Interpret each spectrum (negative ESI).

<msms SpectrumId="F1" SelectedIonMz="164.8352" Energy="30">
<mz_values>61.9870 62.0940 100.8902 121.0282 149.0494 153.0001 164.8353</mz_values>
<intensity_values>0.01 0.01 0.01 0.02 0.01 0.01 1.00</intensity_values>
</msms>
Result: Likely inorganic or metal-containing ion. A better scan would help confirm this. Confidence 0.78. Retention 3 s.

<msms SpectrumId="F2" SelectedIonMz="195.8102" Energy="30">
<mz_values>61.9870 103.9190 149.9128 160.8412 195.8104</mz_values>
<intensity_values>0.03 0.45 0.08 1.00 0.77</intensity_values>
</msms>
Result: Likely inorganic or metal-containing ion. A better scan would help confirm this. Confidence 0.78. Retention 3 s.

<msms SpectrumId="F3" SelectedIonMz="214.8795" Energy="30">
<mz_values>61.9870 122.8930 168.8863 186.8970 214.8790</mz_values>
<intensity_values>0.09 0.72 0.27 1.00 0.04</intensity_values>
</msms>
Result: Likely inorganic or metal-containing ion. Confidence 0.80. Retention 4 s.

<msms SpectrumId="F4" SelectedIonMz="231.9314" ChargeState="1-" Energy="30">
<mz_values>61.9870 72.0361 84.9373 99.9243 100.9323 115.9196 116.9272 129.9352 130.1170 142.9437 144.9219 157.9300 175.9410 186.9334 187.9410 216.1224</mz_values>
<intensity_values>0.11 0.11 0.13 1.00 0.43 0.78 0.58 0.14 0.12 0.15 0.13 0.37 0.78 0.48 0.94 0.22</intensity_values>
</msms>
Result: Likely inorganic or metal-containing ion. Confidence 0.80. Retention 4 s.

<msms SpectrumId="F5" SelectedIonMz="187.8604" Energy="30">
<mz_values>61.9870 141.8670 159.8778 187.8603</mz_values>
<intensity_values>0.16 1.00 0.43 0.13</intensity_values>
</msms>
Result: Likely inorganic or metal-containing ion. Confidence 0.80. Retention 4 s.

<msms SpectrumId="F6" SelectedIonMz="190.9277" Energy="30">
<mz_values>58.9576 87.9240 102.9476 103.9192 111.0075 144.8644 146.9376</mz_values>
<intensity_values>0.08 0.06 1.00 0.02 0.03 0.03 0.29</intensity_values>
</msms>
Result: Likely inorganic or metal-containing ion. Confidence 0.80. Retention 5 s.

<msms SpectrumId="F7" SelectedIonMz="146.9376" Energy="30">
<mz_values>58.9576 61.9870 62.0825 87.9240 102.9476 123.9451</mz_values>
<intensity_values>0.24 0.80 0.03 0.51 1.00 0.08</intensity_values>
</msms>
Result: Likely inorganic or metal-containing ion. Confidence 0.80. Retention 5 s.

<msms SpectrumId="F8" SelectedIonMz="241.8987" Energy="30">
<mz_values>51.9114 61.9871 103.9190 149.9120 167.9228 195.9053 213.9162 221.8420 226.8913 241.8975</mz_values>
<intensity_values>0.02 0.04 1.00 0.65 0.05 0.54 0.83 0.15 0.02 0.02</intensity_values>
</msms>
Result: Likely inorganic or metal-containing ion. Confidence 0.80. Retention 5 s.

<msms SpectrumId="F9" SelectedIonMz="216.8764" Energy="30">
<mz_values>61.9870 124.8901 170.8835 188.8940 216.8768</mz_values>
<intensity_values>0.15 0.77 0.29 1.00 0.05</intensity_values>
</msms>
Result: Likely inorganic or metal-containing ion. Confidence 0.80. Retention 6 s.

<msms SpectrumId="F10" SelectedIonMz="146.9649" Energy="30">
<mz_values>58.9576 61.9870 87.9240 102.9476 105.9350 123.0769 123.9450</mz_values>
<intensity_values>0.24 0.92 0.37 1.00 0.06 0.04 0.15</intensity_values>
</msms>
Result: Likely inorganic or metal-containing ion. Confidence 0.80. The spectrum may be mixed. Retention 6 s.

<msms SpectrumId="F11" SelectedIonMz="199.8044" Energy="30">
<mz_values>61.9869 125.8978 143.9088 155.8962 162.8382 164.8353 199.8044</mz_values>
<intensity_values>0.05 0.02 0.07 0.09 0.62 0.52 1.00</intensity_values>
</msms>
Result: Likely inorganic or metal-containing ion. Confidence 0.80. Retention 6 s.

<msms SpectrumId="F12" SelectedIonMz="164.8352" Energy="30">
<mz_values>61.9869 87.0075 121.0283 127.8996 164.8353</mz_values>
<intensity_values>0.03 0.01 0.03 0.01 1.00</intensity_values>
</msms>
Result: Likely inorganic or metal-containing ion. A better scan would help confirm this. Confidence 0.78. Retention 7 s.

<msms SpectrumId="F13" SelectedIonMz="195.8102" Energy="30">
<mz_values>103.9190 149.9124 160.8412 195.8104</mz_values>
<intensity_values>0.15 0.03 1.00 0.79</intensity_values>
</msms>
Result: Likely inorganic or metal-containing ion. A better scan would help confirm this. Confidence 0.78. Retention 7 s.

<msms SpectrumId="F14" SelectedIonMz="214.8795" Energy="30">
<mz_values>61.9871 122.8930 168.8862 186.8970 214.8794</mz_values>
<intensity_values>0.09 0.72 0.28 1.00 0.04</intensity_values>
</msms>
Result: Likely inorganic or metal-containing ion. Confidence 0.80. Retention 8 s.

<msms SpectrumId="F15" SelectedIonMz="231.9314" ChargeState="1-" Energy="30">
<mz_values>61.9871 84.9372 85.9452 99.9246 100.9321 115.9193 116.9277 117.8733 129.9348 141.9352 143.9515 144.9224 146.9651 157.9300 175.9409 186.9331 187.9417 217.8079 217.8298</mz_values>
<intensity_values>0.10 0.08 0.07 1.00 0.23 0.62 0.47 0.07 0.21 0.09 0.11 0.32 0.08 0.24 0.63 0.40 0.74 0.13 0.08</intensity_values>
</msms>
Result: Likely inorganic or metal-containing ion. Confidence 0.80. Retention 8 s.

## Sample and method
Sample origin: Arabidopsis thaliana
Acquired on: Thermo Q Exactive HF hybrid Orbitrap
Preparation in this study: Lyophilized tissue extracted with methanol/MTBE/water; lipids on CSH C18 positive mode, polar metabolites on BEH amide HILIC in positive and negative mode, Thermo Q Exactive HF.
Material: plant tissue
Method: HILIC amide, negative mode
Data set: Arabidopsis Nit1 knockout metabolomics
Accession: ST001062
